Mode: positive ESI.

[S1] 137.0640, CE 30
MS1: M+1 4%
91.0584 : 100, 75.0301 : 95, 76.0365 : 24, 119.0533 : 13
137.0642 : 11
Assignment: Mass differences fit H2O to 119.0533, CH2O2 to 91.0584. RT 9.4 min.

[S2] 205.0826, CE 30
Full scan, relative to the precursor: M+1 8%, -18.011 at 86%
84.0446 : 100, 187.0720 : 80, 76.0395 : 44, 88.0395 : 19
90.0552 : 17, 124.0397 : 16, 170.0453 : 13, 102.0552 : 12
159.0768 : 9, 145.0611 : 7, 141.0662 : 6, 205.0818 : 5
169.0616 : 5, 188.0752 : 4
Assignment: Mass differences fit H2O to 187.0720, H2O + NH3 to 170.0453, C5H7NO3 to 76.0395. [M+H]+ of C7H12N2O5; a weak lead is NC(CCC(=O)O)C(=O)NCC(=O)O or something close to it. Class: Carboxylic acids and derivatives. Confidence 0.54. RT 9.3 min.
Candidates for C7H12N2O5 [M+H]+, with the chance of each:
  NC(CCC(=O)O)C(=O)NCC(=O)O: 54%
  glycyl-glutamate, NCC(=O)NC(CCC(=O)O)C(=O)O: 9%
  not listed: 37%

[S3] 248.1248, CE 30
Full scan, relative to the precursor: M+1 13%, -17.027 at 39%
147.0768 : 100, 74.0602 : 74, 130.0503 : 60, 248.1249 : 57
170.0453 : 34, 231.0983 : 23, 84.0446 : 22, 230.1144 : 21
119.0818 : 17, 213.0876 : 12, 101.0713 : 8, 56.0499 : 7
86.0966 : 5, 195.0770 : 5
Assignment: Mass differences fit NH3 to 231.0983, H2O to 230.1144, H2O + NH3 to 213.0876, C5H7NO3 to 119.0818. [M+H]+ of C9H17N3O5; a weak lead is H-thr-gln-oh, CC(O)C(N)C(=O)NC(CCC(N)=O)C(=O)O or something close to it. Confidence 0.56. RT 9.3 min.
Candidates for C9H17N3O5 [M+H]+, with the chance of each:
  H-thr-gln-oh, CC(O)C(N)C(=O)NC(CCC(N)=O)C(=O)O: 56%
  not listed: 44%

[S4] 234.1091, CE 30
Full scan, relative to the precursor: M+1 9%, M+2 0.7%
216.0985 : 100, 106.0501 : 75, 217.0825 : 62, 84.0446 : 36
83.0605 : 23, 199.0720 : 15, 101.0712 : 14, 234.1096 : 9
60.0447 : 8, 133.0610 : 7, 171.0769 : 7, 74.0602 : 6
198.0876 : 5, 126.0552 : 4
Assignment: Mass differences fit NH3 to 217.0825, H2O to 216.0985, H2O + NH3 to 199.0720. [M+H]+ of C8H15N3O5; a weak lead is Glutaminyl-serine, NC(=O)CCC(N)C(=O)NC(CO)C(=O)O or something close to it. Confidence 0.54. RT 9.5 min.
Candidates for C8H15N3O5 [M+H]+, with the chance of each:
  Glutaminyl-serine, NC(=O)CCC(N)C(=O)NC(CO)C(=O)O: 54%
  not listed: 46%

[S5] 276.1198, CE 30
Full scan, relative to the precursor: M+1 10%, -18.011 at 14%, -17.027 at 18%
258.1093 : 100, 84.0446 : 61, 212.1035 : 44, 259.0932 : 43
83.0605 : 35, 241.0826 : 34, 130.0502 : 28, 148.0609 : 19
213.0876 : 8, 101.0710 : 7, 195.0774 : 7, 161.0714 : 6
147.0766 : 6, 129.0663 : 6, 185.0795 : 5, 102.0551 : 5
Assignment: Mass differences fit NH3 to 259.0932, H2O to 258.1093, H2O + NH3 to 241.0826, CH2O2 + H2O to 212.1035. [M+H]+ of C10H17N3O6; a weak lead is Gln-Glu, NC(=O)CCC(N)C(=O)NC(CCC(=O)O)C(=O)O or something close to it. Confidence 0.54. RT 9.4 min.
Candidates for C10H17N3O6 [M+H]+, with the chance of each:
  Gln-Glu, NC(=O)CCC(N)C(=O)NC(CCC(=O)O)C(=O)O: 54%
  not listed: 46%

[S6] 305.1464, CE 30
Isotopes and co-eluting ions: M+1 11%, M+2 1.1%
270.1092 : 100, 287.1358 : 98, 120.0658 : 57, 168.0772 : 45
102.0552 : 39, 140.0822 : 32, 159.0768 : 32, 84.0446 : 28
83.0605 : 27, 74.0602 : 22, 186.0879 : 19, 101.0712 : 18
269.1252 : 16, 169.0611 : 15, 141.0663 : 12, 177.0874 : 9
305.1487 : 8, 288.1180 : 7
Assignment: Mass differences fit H2O to 287.1358, H2O + NH3 to 270.1092, 2 H2O to 269.1252. [M+H]+ of C11H20N4O6; a weak lead is Gln-Gly-Thr, CC(O)C(NC(=O)CNC(=O)C(N)CCC(N)=O)C(=O)O or something close to it. Confidence 0.50. RT 9.4 min.
Candidates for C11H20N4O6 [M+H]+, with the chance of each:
  Gln-Gly-Thr, CC(O)C(NC(=O)CNC(=O)C(N)CCC(N)=O)C(=O)O: 40%
  not listed: 60%

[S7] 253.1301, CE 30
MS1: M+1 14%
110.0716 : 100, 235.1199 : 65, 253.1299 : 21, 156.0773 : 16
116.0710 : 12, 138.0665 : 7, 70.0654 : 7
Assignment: Mass differences fit H2O to 235.1199. [M+H]+ of C11H16N4O3; a weak lead is Histidylproline, NC(Cc1c[nH]cn1)C(=O)N1CCCC1C(=O)O or something close to it. Confidence 0.54. RT 9.2 min.
Candidates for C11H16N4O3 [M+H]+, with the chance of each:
  Histidylproline, NC(Cc1c[nH]cn1)C(=O)N1CCCC1C(=O)O: 54%
  Pro-His, O=C(O)C(Cc1cnc[nH]1)NC(=O)C1CCCN1: 3%
  not listed: 43%

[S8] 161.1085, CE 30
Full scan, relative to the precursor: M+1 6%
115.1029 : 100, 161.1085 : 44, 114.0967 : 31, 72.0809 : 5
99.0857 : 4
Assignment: Mass differences fit CH2O2 to 115.1029. RT 9.5 min.

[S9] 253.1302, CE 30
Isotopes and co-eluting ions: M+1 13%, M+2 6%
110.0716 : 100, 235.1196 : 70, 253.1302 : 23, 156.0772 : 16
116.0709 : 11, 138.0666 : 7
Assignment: Mass differences fit H2O to 235.1196. [M+H]+ of C11H16N4O3; a weak lead is Histidylproline, NC(Cc1c[nH]cn1)C(=O)N1CCCC1C(=O)O or something close to it. Confidence 0.54. RT 9.3 min.
Candidates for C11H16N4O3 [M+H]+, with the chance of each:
  Histidylproline, NC(Cc1c[nH]cn1)C(=O)N1CCCC1C(=O)O: 54%
  Pro-His, O=C(O)C(Cc1cnc[nH]1)NC(=O)C1CCCN1: 3%
  not listed: 43%

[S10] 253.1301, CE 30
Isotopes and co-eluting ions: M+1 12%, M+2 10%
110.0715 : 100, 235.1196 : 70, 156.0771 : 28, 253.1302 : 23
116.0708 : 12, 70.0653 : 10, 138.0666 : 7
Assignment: Mass differences fit H2O to 235.1196. [M+H]+ of C11H16N4O3; a weak lead is Histidylproline, NC(Cc1c[nH]cn1)C(=O)N1CCCC1C(=O)O or something close to it. Confidence 0.54. RT 9.5 min.
Candidates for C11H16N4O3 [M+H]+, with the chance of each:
  Histidylproline, NC(Cc1c[nH]cn1)C(=O)N1CCCC1C(=O)O: 54%
  Pro-His, O=C(O)C(Cc1cnc[nH]1)NC(=O)C1CCCN1: 3%
  not listed: 43%

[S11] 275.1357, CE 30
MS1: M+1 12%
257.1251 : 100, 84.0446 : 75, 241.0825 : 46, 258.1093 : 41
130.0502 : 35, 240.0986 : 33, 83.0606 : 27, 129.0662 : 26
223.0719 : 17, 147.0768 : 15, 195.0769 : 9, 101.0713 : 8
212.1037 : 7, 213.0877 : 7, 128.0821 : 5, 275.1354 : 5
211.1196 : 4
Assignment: Mass differences fit NH3 to 258.1093, H2O to 257.1251, H2O + NH3 to 240.0986. [M+H]+ of C10H18N4O5; a weak lead is H-Gln-Gln-OH, NC(=O)CCC(N)C(=O)NC(CCC(N)=O)C(=O)O or something close to it. Class: Carboxylic acids and derivatives. Confidence 0.50. RT 9.4 min.
Candidates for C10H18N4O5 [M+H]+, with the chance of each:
  H-Gln-Gln-OH, NC(=O)CCC(N)C(=O)NC(CCC(N)=O)C(=O)O: 42%
  not listed: 58%

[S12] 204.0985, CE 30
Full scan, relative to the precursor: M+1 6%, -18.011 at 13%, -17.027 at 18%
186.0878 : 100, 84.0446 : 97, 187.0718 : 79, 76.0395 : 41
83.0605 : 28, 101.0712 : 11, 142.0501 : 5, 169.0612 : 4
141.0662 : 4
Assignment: Mass differences fit NH3 to 187.0718, H2O to 186.0878. [M+H]+ of C7H13N3O4; a weak lead is NC(=O)CCC(N)C(=O)NCC(=O)O or something close to it. Class: Carboxylic acids and derivatives. Confidence 0.64. RT 9.2 min.
Candidates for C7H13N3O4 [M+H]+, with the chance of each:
  NC(=O)CCC(N)C(=O)NCC(=O)O: 64%
  not listed: 36%

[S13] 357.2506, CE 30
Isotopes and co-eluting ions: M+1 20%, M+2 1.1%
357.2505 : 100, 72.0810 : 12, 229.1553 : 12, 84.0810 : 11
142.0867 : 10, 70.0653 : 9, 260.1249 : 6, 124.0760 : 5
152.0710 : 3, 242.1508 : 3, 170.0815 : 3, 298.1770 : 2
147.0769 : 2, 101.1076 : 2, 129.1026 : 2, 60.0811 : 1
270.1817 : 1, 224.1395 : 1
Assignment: Mass differences fit C3H9N to 298.1770. Ion C17H33N4O4+, likely [M+H]+ of C17H32N4O4; structure open. This spectrum alone may not be enough to confirm it. Confidence 0.70. RT 9.2 min.

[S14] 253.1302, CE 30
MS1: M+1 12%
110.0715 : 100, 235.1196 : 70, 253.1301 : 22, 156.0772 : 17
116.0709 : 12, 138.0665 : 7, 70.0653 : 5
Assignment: Mass differences fit H2O to 235.1196. [M+H]+ of C11H16N4O3; a weak lead is Histidylproline, NC(Cc1c[nH]cn1)C(=O)N1CCCC1C(=O)O or something close to it. Confidence 0.54. RT 9.3 min.
Candidates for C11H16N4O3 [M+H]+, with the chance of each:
  Histidylproline, NC(Cc1c[nH]cn1)C(=O)N1CCCC1C(=O)O: 54%
  Pro-His, O=C(O)C(Cc1cnc[nH]1)NC(=O)C1CCCN1: 3%
  not listed: 43%

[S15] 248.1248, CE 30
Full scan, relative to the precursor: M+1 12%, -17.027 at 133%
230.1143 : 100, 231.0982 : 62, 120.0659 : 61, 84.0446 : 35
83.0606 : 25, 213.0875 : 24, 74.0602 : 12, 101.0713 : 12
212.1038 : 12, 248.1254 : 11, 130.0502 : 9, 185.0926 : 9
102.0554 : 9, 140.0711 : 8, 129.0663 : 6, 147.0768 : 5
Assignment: Mass differences fit NH3 to 231.0982, H2O to 230.1143, H2O + NH3 to 213.0875, 2 H2O to 212.1038. [M+H]+ of C9H17N3O5; a weak lead is Glutaminyl-threonine, CC(O)C(NC(=O)C(N)CCC(N)=O)C(=O)O or something close to it. Confidence 0.59. RT 9.2 min.
Candidates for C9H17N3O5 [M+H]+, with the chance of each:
  Glutaminyl-threonine, CC(O)C(NC(=O)C(N)CCC(N)=O)C(=O)O: 59%
  not listed: 41%

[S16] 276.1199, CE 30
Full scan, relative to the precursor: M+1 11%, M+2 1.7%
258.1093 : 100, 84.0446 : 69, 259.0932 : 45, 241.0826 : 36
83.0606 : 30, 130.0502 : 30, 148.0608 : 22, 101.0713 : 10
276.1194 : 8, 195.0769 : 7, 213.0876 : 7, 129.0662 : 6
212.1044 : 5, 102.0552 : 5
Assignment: Mass differences fit NH3 to 259.0932, H2O to 258.1093, H2O + NH3 to 241.0826. [M+H]+ of C10H17N3O6; a weak lead is Gln-Glu, NC(=O)CCC(N)C(=O)NC(CCC(=O)O)C(=O)O or something close to it. Confidence 0.54. RT 9.3 min.
Candidates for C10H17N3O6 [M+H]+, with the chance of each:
  Gln-Glu, NC(=O)CCC(N)C(=O)NC(CCC(=O)O)C(=O)O: 54%
  not listed: 46%

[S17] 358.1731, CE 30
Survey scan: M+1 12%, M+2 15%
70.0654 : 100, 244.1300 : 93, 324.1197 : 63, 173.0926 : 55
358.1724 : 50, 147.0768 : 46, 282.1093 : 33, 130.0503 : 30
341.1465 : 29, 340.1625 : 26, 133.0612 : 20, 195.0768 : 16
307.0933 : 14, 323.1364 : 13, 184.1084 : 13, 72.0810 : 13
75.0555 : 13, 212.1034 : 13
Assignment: Mass differences fit NH3 to 341.1465, H2O to 340.1625, H2O + NH3 to 323.1364. Tentative composition C14H24N5O6+. Confidence 0.86. RT 9.3 min.
Candidates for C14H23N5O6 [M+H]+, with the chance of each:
  NCC(=O)NCC(=O)N1CCCC1C(=O)NC(CCC(N)=O)C(=O)O (in silico): 6%
  Asn-Pro-Gln, NC(=O)CCC(NC(=O)C1CCCN1C(=O)C(N)CC(N)=O)C(=O)O: 4%
  Pro-Asn-Gln, NC(=O)CCC(NC(=O)C(CC(N)=O)NC(=O)C1CCCN1)C(=O)O: 4%
  not listed: 86%

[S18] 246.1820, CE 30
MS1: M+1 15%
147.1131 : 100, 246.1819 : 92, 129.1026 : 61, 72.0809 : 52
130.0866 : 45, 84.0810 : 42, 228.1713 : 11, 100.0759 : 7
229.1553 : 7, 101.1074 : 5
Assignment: Mass differences fit H2O to 228.1713. [M+H]+ of C11H23N3O3; a weak lead is Valyllysine, CC(C)C(N)C(=O)NC(CCCCN)C(=O)O or something close to it. Confidence 0.62. RT 9.5 min.
Candidates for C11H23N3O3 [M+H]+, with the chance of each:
  Valyllysine, CC(C)C(N)C(=O)NC(CCCCN)C(=O)O: 62%
  not listed: 38%

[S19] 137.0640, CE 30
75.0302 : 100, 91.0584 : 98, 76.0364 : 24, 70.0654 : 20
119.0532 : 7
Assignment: Mass differences fit CH2O2 to 91.0584. RT 9.5 min.

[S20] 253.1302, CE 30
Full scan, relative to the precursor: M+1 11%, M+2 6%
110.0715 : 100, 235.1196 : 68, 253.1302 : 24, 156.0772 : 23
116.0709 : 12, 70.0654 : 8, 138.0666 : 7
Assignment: Mass differences fit H2O to 235.1196. [M+H]+ of C11H16N4O3; a weak lead is Histidylproline, NC(Cc1c[nH]cn1)C(=O)N1CCCC1C(=O)O or something close to it. Confidence 0.54. RT 9.4 min.
Candidates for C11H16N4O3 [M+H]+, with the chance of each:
  Histidylproline, NC(Cc1c[nH]cn1)C(=O)N1CCCC1C(=O)O: 54%
  Pro-His, O=C(O)C(Cc1cnc[nH]1)NC(=O)C1CCCN1: 3%
  not listed: 43%

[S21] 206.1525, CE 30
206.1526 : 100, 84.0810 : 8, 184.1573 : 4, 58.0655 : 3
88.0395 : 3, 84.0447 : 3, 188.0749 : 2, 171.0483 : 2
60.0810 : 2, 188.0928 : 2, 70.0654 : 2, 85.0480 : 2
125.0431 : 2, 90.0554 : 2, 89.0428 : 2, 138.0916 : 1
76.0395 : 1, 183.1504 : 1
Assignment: Reads as multiply charged ion. This ion alone may not settle the call. Confidence 0.90. RT 9.3 min.

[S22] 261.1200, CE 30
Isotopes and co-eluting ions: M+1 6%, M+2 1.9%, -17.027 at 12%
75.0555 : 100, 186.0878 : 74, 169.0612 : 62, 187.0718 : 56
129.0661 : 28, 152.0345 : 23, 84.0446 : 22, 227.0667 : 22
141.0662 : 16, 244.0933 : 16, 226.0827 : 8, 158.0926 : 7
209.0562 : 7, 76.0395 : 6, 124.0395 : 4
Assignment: Mass differences fit NH3 to 244.0933, C2H5NO2 to 186.0878. [M+H]+ of C9H16N4O5; a weak lead is Gly-Gln-Gly, NCC(=O)NC(CCC(N)=O)C(=O)NCC(=O)O or something close to it. Confidence 0.54. RT 9.5 min.
Candidates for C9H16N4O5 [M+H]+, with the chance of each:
  Gly-Gln-Gly, NCC(=O)NC(CCC(N)=O)C(=O)NCC(=O)O: 54%
  not listed: 46%

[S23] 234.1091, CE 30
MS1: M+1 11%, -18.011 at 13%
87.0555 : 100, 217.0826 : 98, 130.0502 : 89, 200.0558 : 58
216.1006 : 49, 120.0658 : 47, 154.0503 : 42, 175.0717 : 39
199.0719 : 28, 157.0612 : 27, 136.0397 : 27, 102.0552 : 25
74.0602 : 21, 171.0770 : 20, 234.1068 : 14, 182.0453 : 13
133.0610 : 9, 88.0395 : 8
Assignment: Mass differences fit NH3 to 217.0826, H2O + NH3 to 199.0719. [M+H]+ of C8H15N3O5; a weak lead is Asn-Thr, CC(O)C(NC(=O)C(N)CC(N)=O)C(=O)O or something close to it. Confidence 0.55. RT 9.3 min.
Candidates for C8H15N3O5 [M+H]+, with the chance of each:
  Asn-Thr, CC(O)C(NC(=O)C(N)CC(N)=O)C(=O)O: 55%
  not listed: 45%

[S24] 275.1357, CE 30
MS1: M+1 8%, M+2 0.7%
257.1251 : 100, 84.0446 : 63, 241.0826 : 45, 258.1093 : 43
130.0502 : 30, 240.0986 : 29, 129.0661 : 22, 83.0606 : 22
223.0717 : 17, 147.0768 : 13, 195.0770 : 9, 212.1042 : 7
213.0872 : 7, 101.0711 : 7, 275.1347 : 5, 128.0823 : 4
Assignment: Mass differences fit NH3 to 258.1093, H2O to 257.1251, H2O + NH3 to 240.0986. [M+H]+ of C10H18N4O5; a weak lead is H-Gln-Gln-OH, NC(=O)CCC(N)C(=O)NC(CCC(N)=O)C(=O)O or something close to it. Class: Carboxylic acids and derivatives. Confidence 0.50. RT 9.5 min.
Candidates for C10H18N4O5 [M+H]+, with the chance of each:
  H-Gln-Gln-OH, NC(=O)CCC(N)C(=O)NC(CCC(N)=O)C(=O)O: 42%
  not listed: 58%

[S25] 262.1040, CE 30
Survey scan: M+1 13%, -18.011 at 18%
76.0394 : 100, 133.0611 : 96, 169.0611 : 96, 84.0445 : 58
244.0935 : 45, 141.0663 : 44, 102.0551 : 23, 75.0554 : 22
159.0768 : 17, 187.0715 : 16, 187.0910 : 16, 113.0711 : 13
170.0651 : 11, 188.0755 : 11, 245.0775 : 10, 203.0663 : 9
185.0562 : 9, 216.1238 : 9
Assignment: Mass differences fit H2O to 244.0935, C2H5NO2 to 187.0715, C5H7NO3 to 133.0611. [M+H]+ of C9H15N3O6; a weak lead is Glu-Gly-Gly, NC(CCC(=O)O)C(=O)NCC(=O)NCC(=O)O or something close to it. Confidence 0.60. RT 9.5 min.
Candidates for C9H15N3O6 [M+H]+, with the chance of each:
  Glu-Gly-Gly, NC(CCC(=O)O)C(=O)NCC(=O)NCC(=O)O: 60%
  not listed: 40%

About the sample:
Organism or sample type: Homo sapiens
MS platform: Thermo Q Exactive Plus Orbitrap
Study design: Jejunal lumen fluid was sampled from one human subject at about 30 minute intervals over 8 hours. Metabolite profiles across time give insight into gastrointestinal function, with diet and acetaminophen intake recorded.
Run details: method: HILIC, positive mode; time: time point 11; material: jejunum lumen supernatant; factor: Time point 11
Title: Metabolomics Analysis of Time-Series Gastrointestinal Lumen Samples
